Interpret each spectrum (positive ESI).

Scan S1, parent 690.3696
55.0551	16	C4H7+
57.0344	13	C3H5O+
67.0550	16	C5H7+
79.0549	22	C6H7+
81.0341	47	C5H5O+
81.0705	23	C6H9+
83.0498	15	C5H7O+
83.0862	21	C6H11+
85.0290	20	C4H5O2+
91.0548	24	C7H7+
93.0704	25	C7H9+
95.0496	20	C6H7O+
95.0860	9	C7H11+
105.0703	15	C8H9+
107.0496	9	C7H7O+
107.0859	12	C8H11+
109.0652	8	C7H9O+
111.0808	8	C7H11O+
119.0857	17	C9H11+
121.1014	10	C9H13+
131.0855	9	C10H11+
133.1013	8	C10H13+
135.1169	9	C10H15+
145.1011	11	C11H13+
147.1169	9	C11H15+
157.1012	9	C12H13+
163.1117	17	C11H15O+
175.1118	9	C12H15O+
193.1223	24	C12H17O2+
211.1328	36	C12H19O3+
267.1591	9	C15H23O4+
283.1539	56	C15H23O5+
285.1695	34	C15H25O5+
475.2690	17
493.2793	100	C27H41O8+
494.2824	8
Assignment: Tentatively the lipid MGDG 24:5;O4 (C33H52O14, [M+NH4]+). (p = 0.52). CE 27.5.

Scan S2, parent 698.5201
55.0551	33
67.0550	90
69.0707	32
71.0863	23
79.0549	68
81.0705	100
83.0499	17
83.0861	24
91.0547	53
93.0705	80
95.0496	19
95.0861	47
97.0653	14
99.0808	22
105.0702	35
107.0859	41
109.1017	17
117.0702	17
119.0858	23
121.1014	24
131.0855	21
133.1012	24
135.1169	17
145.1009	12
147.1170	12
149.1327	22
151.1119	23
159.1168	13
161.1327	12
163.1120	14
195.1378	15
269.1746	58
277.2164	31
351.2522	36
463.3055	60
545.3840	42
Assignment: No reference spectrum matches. Formula: undetermined. By mass alone: 163.1120 C11H15O+, 161.1327 C12H17+, 159.1168 C12H15+, 151.1119 C10H15O+, 149.1327 C11H17+, 147.1170 C11H15+, 145.1009 C11H13+, 135.1169 C10H15+, 133.1012 C10H13+, 131.0855 C10H11+, 121.1014 C9H13+, 119.0858 C9H11+, 117.0702 C9H9+, 109.1017 C8H13+, 107.0859 C8H11+, 105.0702 C8H9+, 99.0808 C6H11O+, 97.0653 C6H9O+, 95.0861 C7H11+, 95.0496 C6H7O+, 93.0705 C7H9+, 91.0547 C7H7+, 83.0861 C6H11+. CE 27.5.

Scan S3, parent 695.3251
55.0550	1	C4H7+
57.0344	2	C3H5O+
61.0293	3	C2H5O2+
67.0551	3	C5H7+
69.0344	2	C4H5O+
71.0500	1	C4H7O+
73.0292	3	C3H5O2+
79.0549	3	C6H7+
81.0341	5	C5H5O+
81.0706	3	C6H9+
83.0863	1	C6H11+
85.0291	5	C4H5O2+
91.0397	2	C3H7O3+
91.0548	3	C7H7+
93.0704	3	C7H9+
95.0495	2	C6H7O+
95.0859	2	C7H11+
97.0290	3	C5H5O2+
101.0239	1	C4H5O3+
105.0704	2	C8H9+
107.0859	2	C8H11+
119.0857	2	C9H11+
121.1015	1	C9H13+
133.1013	2	C10H13+
135.1169	3	C10H15+
145.1015	1	C11H13+
147.1170	1	C11H15+
163.1118	4	C11H15O+
193.1223	2	C12H17O2+
227.1273	4	C12H19O4+
243.0839	2	C9H16NaO6+
249.1099	9	C12H18NaO4+
305.1357	2	C15H22NaO5+
467.1888	9	C21H32NaO10+
469.2048	11	C21H34NaO10+
695.3239	100	precursor
Assignment: Ion formula probably C33H52NaO14+. (p = 0.56). CE 27.5.

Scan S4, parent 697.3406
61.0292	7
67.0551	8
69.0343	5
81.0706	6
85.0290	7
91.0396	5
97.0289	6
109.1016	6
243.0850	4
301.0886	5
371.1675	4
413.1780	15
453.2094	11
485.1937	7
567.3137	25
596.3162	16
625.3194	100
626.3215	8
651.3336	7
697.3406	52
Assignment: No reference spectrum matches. Formula: undetermined. By mass alone: 109.1016 C8H13+, 97.0289 C5H5O2+, 91.0396 C3H7O3+, 85.0290 C4H5O2+. CE 27.5.

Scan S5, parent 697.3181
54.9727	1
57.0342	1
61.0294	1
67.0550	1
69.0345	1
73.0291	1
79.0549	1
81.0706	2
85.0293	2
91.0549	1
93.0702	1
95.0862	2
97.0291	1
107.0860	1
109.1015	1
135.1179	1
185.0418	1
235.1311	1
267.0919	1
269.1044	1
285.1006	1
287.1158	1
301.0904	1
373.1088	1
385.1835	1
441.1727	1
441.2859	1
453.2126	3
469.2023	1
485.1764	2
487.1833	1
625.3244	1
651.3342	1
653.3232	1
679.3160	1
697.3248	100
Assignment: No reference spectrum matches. Formula: undetermined. By mass alone: 109.1015 C8H13+, 107.0860 C8H11+, 93.0702 C7H9+. CE 27.5.

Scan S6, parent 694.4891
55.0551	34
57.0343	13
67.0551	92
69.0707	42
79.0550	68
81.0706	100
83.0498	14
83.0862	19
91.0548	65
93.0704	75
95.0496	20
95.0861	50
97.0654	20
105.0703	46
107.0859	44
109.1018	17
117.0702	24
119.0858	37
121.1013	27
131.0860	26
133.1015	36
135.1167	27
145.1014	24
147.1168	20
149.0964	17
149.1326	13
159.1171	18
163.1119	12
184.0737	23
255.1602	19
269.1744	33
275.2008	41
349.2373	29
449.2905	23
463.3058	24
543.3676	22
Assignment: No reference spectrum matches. Formula: undetermined. By mass alone: 163.1119 C11H15O+, 159.1171 C12H15+, 149.1326 C11H17+, 149.0964 C10H13O+, 147.1168 C11H15+, 145.1014 C11H13+, 135.1167 C10H15+, 133.1015 C10H13+, 131.0860 C10H11+, 121.1013 C9H13+, 119.0858 C9H11+, 117.0702 C9H9+, 109.1018 C8H13+, 107.0859 C8H11+, 105.0703 C8H9+, 97.0654 C6H9O+, 95.0861 C7H11+, 95.0496 C6H7O+, 93.0704 C7H9+, 91.0548 C7H7+, 83.0498 C5H7O+. CE 27.5.

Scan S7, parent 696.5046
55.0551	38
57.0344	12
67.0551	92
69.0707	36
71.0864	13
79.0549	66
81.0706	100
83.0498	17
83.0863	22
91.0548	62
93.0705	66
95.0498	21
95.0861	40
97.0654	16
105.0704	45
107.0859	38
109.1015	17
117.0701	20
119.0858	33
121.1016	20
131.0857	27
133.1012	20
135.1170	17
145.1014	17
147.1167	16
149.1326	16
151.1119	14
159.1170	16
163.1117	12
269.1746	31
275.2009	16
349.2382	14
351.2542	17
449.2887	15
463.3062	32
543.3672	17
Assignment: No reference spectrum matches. Formula: undetermined. By mass alone: 163.1117 C11H15O+, 159.1170 C12H15+, 151.1119 C10H15O+, 149.1326 C11H17+, 147.1167 C11H15+, 145.1014 C11H13+, 135.1170 C10H15+, 133.1012 C10H13+, 131.0857 C10H11+, 121.1016 C9H13+, 119.0858 C9H11+, 117.0701 C9H9+, 109.1015 C8H13+, 107.0859 C8H11+, 105.0704 C8H9+, 97.0654 C6H9O+, 95.0861 C7H11+, 93.0705 C7H9+, 91.0548 C7H7+, 83.0498 C5H7O+. CE 27.5.

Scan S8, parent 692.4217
55.0551	17	C4H7+
57.0344	11	C3H5O+
67.0551	78	C5H7+
69.0707	18	C5H9+
71.0499	20	C4H7O+
79.0549	33	C6H7+
81.0706	100	C6H9+
83.0498	7	C5H7O+
83.0862	14	C6H11+
85.0654	8	C5H9O+
91.0548	26	C7H7+
93.0705	46	C7H9+
95.0496	7	C6H7O+
95.0861	16	C7H11+
97.0653	10	C6H9O+
105.0703	11	C8H9+
107.0859	30	C8H11+
109.1016	16	C8H13+
111.0808	7	C7H11O+
117.0702	8	C9H9+
121.1014	14	C9H13+
123.1171	11	C9H15+
131.0858	8	C10H11+
133.1013	17	C10H13+
135.1168	8	C10H15+
149.1326	21	C11H17+
159.1171	11	C12H15+
195.1380	10	C12H19O2+
229.1434	15	C12H21O4+
269.1747	34	C15H25O4+
301.2013	8	C16H29O5+
423.2737	10	C24H39O6+
437.2899	44	C25H41O6+
463.3054	97
464.3082	8
495.3375	40
Assignment: Ion formula probably C34H62NO13+. (p = 0.63). CE 27.5.

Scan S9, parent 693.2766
172.0394	19	C10H6NO2+
186.0914	5	C12H12NO+
203.1180	6	C12H15N2O+
204.0656	26	C11H10NO3+
214.0864	10	C13H12NO2+
215.0814	5	C12H11N2O2+
231.1128	7	C13H15N2O2+
255.1128	5	C15H15N2O2+
259.1078	79	C14H15N2O3+
273.1234	6	C15H17N2O3+
301.1181	60	C16H17N2O4+
319.1288	100	C16H19N2O5+
325.1180	5	C18H17N2O4+
337.1393	27	C16H21N2O6+
675.2659	8	C35H39N4O10+ loss of H2O
Assignment: Ion formula probably C35H41N4O11+. (p = 0.71). CE 27.5.

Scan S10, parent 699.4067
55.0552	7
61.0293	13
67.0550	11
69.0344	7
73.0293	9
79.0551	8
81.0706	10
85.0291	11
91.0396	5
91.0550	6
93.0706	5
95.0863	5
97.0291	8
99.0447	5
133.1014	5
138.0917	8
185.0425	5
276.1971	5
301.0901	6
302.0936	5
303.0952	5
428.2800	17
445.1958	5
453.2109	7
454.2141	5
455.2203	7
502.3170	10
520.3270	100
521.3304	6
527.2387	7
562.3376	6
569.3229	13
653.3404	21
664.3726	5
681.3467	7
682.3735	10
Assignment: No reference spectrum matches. Formula: undetermined. By mass alone: 138.0917 C8H12NO+, 133.1014 C10H13+. CE 27.5.

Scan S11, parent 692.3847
55.0551	17	C4H7+
57.0343	15	C3H5O+
67.0550	26	C5H7+
69.0706	8	C5H9+
71.0499	5	C4H7O+
79.0549	27	C6H7+
81.0341	85	C5H5O+
81.0705	33	C6H9+
83.0498	19	C5H7O+
83.0861	29	C6H11+
85.0290	35	C4H5O2+
91.0548	37	C7H7+
93.0704	19	C7H9+
95.0496	32	C6H7O+
95.0860	11	C7H11+
105.0702	29	C8H9+
107.0495	10	C7H7O+
107.0858	7	C8H11+
109.0651	6	C7H9O+
111.0808	14	C7H11O+
119.0858	23	C9H11+
121.1014	11	C9H13+
129.0700	15	C10H9+
131.0856	15	C10H11+
133.1014	14	C10H13+
147.1168	20	C11H15+
149.0960	9	C10H13O+
157.1013	19	C12H13+
175.1118	21	C12H15O+
193.1224	61	C12H17O2+
211.1328	100	C12H19O3+
267.1589	37	C15H23O4+
285.1695	95	C15H25O5+
459.2737	24
477.2845	29
495.2949	81	C27H43O8+
Assignment: Tentatively the lipid MGDG 24:4;O4 (C33H54O14, [M+NH4]+). (p = 0.56). CE 27.5.

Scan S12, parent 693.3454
55.0551	4	C4H7+
57.0343	3	C3H5O+
61.0293	4	C2H5O2+
67.0550	8	C5H7+
69.0342	3	C4H5O+
69.0706	2	C5H9+
73.0291	3	C3H5O2+
79.0549	9	C6H7+
81.0341	5	C5H5O+
81.0705	11	C6H9+
83.0499	3	C5H7O+
83.0861	2	C6H11+
85.0291	6	C4H5O2+
91.0397	2	C3H7O3+
91.0548	6	C7H7+
93.0705	8	C7H9+
95.0496	4	C6H7O+
95.0860	3	C7H11+
97.0290	4	C5H5O2+
105.0704	4	C8H9+
107.0498	2	C7H7O+
107.0861	4	C8H11+
109.1018	2	C8H13+
119.0861	3	C9H11+
121.1018	2	C9H13+
133.1014	3	C10H13+
147.1172	3	C11H15+
243.0843	2	C9H16NaO6+
269.1746	4	C15H25O4+
270.1779	3
301.1645	2	C15H25O6+
465.2104	9
469.2033	5	C21H34NaO10+
478.2877	5
496.2975	7
693.3452	100	precursor
Assignment: C34H54NaO13+; most likely C34H54O13 as [M+Na]+. No structure assigned. (p = 0.80). CE 27.5.

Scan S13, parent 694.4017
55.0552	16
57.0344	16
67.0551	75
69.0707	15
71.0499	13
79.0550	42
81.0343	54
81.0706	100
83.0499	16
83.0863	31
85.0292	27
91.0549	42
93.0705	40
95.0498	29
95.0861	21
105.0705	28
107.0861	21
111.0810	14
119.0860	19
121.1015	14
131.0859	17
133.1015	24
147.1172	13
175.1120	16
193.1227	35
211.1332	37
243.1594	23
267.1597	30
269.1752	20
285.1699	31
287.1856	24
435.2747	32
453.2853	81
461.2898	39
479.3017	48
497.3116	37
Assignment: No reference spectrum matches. Formula: undetermined. By mass alone: 147.1172 C11H15+, 133.1015 C10H13+, 131.0859 C10H11+, 121.1015 C9H13+, 119.0860 C9H11+, 111.0810 C7H11O+, 107.0861 C8H11+, 105.0705 C8H9+, 95.0861 C7H11+. CE 27.5.

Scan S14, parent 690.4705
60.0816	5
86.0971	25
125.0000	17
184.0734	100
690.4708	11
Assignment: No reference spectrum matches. Tentative formulas, best first: C36H69NO9P+, score 0.71. If right, neutral C36H68NO9P, [M+H]+. If C36H69NO9P+: peaks explained: 184.0734 C5H15NO4P+, 125.0000 C2H6O4P+, 86.0971 C5H12N+, 60.0816 C3H10N+. CE 27.5.

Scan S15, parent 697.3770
55.0551	1	C4H7+
57.0344	1	C3H5O+
61.0293	5	C2H5O2+
67.0552	5	C5H7+
69.0344	3	C4H5O+
69.0708	1	C5H9+
71.0500	4	C4H7O+
73.0292	4	C3H5O2+
79.0550	2	C6H7+
81.0343	1	C5H5O+
81.0706	7	C6H9+
85.0291	5	C4H5O2+
91.0397	3	C3H7O3+
91.0551	2	C7H7+
93.0704	4	C7H9+
95.0862	1	C7H11+
97.0288	4	C5H5O2+
97.0657	1	C6H9O+
101.0239	2	C4H5O3+
107.0860	2	C8H11+
121.1016	1	C9H13+
123.1175	1	C9H15+
127.0391	2	C6H7O3+
131.0862	1	C10H11+
133.1012	2	C10H13+
149.1328	2	C11H17+
151.1124	1	C10H15O+
159.1167	2	C12H15+
235.1313	1	C12H20NaO3+
243.0851	2
257.1763	1
267.1580	1
453.2096	10	C21H34NaO9+
485.2363	9	C22H38NaO10+
625.3185	1	C30H50NaO12+ loss of C4H8O
697.3770	100	precursor
Assignment: Ion formula probably C34H58NaO13+. (p = 0.56). CE 27.5.

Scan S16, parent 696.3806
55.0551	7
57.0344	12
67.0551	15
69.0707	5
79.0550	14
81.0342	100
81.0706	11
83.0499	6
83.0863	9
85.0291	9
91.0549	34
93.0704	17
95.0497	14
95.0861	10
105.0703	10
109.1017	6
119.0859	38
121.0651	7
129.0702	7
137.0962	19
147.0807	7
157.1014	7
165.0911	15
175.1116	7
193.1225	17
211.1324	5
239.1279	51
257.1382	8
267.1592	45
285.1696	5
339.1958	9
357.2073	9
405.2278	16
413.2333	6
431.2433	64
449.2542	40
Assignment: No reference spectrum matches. Formula: undetermined. By mass alone: 157.1014 C12H13+, 137.0962 C9H13O+, 129.0702 C10H9+, 121.0651 C8H9O+, 119.0859 C9H11+, 109.1017 C8H13+, 105.0703 C8H9+, 95.0861 C7H11+, 95.0497 C6H7O+, 93.0704 C7H9+. CE 27.5.

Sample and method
Study organism: Bergenia purpurascens
Instrument: Q Exactive
Dataset: Reference metabolome of Bergenia purpurascens, several tissues, redundant spectra removed
